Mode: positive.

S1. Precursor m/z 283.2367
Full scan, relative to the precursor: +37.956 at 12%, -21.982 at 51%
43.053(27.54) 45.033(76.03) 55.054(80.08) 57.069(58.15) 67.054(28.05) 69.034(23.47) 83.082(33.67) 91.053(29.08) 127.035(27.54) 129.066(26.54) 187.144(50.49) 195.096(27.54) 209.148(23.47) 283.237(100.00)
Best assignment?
Fragments with one fitting formula: 57.069 C4H9+, 55.054 C4H7+, 45.033 C2H5O+, 43.053 C3H7+. Observed at 10.5 min. CE 20.

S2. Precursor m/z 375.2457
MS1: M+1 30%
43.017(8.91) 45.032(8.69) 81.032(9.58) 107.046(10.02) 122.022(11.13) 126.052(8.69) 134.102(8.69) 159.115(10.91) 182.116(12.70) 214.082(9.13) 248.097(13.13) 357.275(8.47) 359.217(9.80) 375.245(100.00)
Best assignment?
Fragments with one fitting formula: 45.032 C2H5O+, 43.017 C2H3O+. Observed at 10.5 min. CE 20.

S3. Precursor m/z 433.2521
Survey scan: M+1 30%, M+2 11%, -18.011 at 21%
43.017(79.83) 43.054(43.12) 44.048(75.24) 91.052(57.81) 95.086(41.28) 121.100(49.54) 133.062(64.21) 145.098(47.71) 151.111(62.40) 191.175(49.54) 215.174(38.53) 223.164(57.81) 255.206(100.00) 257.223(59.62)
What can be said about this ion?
Ion formula probably C25H37O6+. This scan alone may not settle the call. Much of the strong signal is not assigned to this ion. Observed at 10.5 min. CE 20.

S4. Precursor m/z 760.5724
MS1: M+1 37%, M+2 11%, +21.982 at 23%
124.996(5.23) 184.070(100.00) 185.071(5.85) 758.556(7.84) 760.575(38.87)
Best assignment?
The ion is C42H83NO8P+. Likely class: Glycerophospholipids. This scan alone may not settle the call. Confidence 0.96. Observed at 10.5 min. CE 20.

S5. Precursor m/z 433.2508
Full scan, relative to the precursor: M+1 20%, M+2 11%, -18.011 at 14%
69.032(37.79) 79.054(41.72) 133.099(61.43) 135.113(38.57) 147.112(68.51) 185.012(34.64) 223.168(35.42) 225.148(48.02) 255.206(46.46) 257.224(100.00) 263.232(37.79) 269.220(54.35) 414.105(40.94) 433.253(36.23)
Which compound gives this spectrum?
Ion formula probably C25H37O6+. This scan alone may not settle the call. Much of the strong signal is not assigned to this ion. Observed at 10.5 min. CE 20.

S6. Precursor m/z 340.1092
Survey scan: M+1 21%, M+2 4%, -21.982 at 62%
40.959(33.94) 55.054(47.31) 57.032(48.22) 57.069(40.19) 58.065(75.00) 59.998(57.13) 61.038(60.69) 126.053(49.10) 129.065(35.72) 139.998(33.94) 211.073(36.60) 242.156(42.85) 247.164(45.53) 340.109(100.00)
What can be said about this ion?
Ranked ion formulas (unconfirmed): C12H19N3NaO7+, score 0.08. Fragments with one fitting formula: 58.065 C3H8N+, 57.069 C4H9+, 57.032 C3H5O+, 55.054 C4H7+. Observed at 10.5 min. CE 20.

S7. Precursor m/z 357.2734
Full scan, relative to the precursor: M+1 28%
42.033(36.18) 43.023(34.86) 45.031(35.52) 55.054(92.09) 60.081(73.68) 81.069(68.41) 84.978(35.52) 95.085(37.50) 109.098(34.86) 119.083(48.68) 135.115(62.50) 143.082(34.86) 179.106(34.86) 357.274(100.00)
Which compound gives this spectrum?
Ion formula probably C24H37O2+. This scan alone may not settle the call. Confidence 0.79. Observed at 10.5 min. CE 20.
Peak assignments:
  357.274 = C24H37O2+ precursor
  179.106 = C11H15O2+
  135.115 = C10H15+
  119.083 = C9H11+
  95.085 = C7H11+
  81.069 = C6H9+
  55.054 = C4H7+
  45.031 = C2H5O+

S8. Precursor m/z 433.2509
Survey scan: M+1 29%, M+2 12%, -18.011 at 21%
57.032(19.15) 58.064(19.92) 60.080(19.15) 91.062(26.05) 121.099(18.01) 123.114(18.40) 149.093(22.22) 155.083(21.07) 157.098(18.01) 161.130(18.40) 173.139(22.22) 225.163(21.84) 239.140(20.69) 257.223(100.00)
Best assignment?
Ion formula probably C25H37O6+. This scan alone may not settle the call. Observed at 10.5 min. CE 20.

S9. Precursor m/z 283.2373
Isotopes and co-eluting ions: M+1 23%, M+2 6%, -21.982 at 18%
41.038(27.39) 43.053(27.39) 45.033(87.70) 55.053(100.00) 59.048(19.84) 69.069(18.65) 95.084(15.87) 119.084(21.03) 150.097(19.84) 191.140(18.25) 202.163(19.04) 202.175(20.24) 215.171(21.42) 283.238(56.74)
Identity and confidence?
Ranked ion formulas (unconfirmed): C16H31N2O2+, score 0.29. Fragments with one fitting formula: 69.069 C5H9+, 59.048 C3H7O+, 55.053 C4H7+, 45.033 C2H5O+, 43.053 C3H7+, 41.038 C3H5+. Observed at 10.5 min. CE 20.

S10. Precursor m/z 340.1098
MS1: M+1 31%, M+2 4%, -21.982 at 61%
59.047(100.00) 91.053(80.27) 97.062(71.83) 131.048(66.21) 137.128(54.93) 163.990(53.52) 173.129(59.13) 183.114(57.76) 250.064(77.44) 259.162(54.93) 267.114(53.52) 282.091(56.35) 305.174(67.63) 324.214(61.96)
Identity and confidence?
Fragments with one fitting formula: 59.047 C3H7O+. Observed at 10.5 min. CE 20.

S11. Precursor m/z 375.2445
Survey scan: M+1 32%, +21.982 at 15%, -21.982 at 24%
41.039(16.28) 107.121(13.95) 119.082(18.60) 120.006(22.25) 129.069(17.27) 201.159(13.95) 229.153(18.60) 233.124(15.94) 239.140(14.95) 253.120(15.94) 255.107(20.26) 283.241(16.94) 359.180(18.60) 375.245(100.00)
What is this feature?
Fragments with one fitting formula: 41.039 C3H5+. Observed at 10.5 min. CE 20.

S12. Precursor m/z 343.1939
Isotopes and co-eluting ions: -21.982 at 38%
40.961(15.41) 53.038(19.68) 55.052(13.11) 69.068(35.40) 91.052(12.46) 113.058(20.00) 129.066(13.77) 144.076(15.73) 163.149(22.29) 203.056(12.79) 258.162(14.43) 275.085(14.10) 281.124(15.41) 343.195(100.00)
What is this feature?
Fragments with one fitting formula: 163.149 C12H19+, 69.068 C5H9+. Observed at 10.5 min. CE 20.

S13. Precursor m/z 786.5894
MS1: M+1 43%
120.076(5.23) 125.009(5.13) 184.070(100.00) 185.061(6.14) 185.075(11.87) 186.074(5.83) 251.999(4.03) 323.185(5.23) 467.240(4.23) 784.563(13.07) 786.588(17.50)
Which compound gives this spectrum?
Ion formula probably C44H85NO8P+. Observed at 10.5 min. CE 20.

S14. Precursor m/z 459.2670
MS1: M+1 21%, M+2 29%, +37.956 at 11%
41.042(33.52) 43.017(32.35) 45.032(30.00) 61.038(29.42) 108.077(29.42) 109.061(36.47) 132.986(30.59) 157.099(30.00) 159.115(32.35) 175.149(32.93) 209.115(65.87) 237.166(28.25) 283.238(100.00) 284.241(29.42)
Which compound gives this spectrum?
Ion formula probably C27H39O6+. This scan alone may not settle the call. Confidence 0.75. Observed at 10.5 min. CE 20.
Peak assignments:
  283.238 = C21H31+
  237.166 = C11H25O5+
  209.115 = C12H17O3+
  175.149 = C13H19+
  159.115 = C12H15+
  157.099 = C12H13+
  45.032 = C2H5O+
  43.017 = C2H3O+

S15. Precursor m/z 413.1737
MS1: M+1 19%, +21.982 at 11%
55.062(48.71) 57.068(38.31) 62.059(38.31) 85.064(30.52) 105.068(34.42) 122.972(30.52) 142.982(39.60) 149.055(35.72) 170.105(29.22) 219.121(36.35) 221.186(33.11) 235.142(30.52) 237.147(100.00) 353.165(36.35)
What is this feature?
Fragments with one fitting formula: 62.059 C2H8NO+, 57.068 C4H9+. Observed at 10.5 min. CE 20.

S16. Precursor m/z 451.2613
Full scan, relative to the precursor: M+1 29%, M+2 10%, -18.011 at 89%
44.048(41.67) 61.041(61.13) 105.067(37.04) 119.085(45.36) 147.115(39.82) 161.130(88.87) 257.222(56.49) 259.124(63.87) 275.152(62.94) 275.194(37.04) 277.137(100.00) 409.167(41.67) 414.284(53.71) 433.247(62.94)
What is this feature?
Ranked ion formulas (unconfirmed): C24H39N2O4S+, score 0.26. Fragments with one fitting formula: 44.048 C2H6N+. Observed at 10.5 min. CE 20.

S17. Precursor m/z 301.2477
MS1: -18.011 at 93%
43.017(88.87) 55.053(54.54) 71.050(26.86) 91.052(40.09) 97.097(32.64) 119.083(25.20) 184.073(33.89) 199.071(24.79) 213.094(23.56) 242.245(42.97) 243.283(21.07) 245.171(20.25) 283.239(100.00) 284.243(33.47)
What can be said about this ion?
Ranked ion formulas (unconfirmed): C16H33N2O3+, score 0.53. If right, neutral C16H32N2O3, [M+H]+. Assuming C16H33N2O3+: fragments: 283.239 C16H31N2O2+, 242.245 C15H32NO+, 119.083 C9H11+, 91.052 C7H7+, 71.050 C4H7O+, 55.053 C4H7+, 43.017 C2H3O+. Neutral losses: H2O to 283.239. Observed at 10.5 min. CE 20.

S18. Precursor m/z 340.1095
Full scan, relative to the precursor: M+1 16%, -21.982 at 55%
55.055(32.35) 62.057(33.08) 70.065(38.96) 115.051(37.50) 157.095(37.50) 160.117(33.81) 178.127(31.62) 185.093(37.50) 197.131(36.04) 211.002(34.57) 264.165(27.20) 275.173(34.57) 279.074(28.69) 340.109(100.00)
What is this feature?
Fragments with one fitting formula: 70.065 C4H8N+, 55.055 C4H7+. Possible markers: 70.065 (proline immonium). Observed at 10.5 min. CE 20.

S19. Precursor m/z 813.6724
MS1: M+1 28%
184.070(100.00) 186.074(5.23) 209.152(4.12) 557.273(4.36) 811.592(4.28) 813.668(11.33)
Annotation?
The ion is C47H94N2O6P+. This scan alone may not settle the call. Observed at 10.5 min. CE 20.

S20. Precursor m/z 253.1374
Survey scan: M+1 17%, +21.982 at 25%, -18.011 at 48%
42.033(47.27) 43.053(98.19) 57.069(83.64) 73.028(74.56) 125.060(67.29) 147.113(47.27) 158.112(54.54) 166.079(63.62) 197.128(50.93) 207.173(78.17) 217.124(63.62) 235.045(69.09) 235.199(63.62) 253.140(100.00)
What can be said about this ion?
Fragments with one fitting formula: 73.028 C3H5O2+, 57.069 C4H9+, 43.053 C3H7+, 42.033 C2H4N+. Observed at 10.5 min. CE 20.

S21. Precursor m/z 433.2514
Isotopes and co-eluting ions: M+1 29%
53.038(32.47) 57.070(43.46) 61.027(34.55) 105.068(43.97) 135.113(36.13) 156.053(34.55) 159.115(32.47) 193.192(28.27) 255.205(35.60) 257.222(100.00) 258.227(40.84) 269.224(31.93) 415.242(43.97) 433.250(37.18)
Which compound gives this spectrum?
Ion formula probably C25H37O6+. This scan alone may not settle the call. Observed at 10.5 min. CE 20.

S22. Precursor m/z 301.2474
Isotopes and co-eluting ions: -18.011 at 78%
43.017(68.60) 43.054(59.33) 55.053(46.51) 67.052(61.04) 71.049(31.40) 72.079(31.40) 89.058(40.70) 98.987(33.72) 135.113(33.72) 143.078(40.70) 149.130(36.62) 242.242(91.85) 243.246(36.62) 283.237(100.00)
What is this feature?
The ion is C21H33O+. This scan alone may not settle the call. Much of the strong signal is not assigned to this ion. Observed at 10.5 min. CE 20.

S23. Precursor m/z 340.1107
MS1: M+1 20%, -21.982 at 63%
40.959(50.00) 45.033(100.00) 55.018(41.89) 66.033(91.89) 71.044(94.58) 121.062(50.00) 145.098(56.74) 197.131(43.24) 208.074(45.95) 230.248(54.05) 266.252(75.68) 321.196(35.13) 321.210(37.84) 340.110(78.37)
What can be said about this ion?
Ion formula probably C17H19NNaO5+. This ion alone may not settle the call. Observed at 10.5 min. CE 20.

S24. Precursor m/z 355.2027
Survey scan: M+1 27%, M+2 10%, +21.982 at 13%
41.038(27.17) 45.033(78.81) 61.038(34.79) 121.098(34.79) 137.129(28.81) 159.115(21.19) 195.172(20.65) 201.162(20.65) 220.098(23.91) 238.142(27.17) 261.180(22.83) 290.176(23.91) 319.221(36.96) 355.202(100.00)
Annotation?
Fragments with one fitting formula: 45.033 C2H5O+, 41.038 C3H5+. Observed at 10.5 min. CE 20.

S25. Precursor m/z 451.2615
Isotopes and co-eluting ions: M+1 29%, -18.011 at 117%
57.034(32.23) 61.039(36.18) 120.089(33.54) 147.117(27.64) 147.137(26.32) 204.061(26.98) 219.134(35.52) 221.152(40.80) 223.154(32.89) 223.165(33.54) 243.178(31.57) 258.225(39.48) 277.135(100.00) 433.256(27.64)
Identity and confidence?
Fragments with one fitting formula: 147.137 C8H19O2+, 57.034 C3H5O+. Observed at 10.5 min. CE 20.

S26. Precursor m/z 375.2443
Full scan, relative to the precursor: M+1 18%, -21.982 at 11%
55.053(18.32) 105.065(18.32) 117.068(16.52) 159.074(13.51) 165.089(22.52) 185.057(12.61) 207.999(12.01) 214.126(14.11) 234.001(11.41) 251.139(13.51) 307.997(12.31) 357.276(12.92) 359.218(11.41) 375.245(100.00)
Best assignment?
Fragments with one fitting formula: 55.053 C4H7+. Observed at 10.5 min. CE 20.

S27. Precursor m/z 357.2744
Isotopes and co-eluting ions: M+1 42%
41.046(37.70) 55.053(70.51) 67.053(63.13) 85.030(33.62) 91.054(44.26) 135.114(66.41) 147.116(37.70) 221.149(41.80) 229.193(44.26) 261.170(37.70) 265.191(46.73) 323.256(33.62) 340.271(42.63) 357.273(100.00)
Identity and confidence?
Ion formula probably C24H37O2+. This scan alone may not settle the call. Observed at 10.5 min. CE 20.

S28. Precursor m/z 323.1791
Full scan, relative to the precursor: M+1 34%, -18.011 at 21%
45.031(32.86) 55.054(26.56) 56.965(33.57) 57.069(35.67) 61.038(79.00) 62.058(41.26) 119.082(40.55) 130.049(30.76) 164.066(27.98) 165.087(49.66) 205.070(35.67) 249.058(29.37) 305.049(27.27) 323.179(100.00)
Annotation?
Ranked ion formulas (unconfirmed): C13H27N2O7+, score 0.14. Fragments with one fitting formula: 62.058 C2H8NO+, 57.069 C4H9+, 55.054 C4H7+. Observed at 10.5 min. CE 20.

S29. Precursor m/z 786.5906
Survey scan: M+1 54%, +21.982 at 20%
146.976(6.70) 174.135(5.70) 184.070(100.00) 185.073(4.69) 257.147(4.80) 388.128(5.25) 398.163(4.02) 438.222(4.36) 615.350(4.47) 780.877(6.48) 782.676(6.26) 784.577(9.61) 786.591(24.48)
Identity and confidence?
The ion is C44H85NO8P+. This scan alone may not settle the call. Observed at 10.5 min. CE 20.

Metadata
Species: Homo sapiens
Mass spectrometer: Bruker TIMS tof MS
Preparation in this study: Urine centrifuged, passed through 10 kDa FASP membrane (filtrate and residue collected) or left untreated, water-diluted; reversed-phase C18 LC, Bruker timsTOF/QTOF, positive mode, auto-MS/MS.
Extract: untreated raw urine
Material: urine
Sample: chromatography: Reversed phase; Bruker Intensity Solo 1.8 C18-2 (2.1 × 100 mm 1.8 μm 90 Å); factor: Metabolite peak Area
Title: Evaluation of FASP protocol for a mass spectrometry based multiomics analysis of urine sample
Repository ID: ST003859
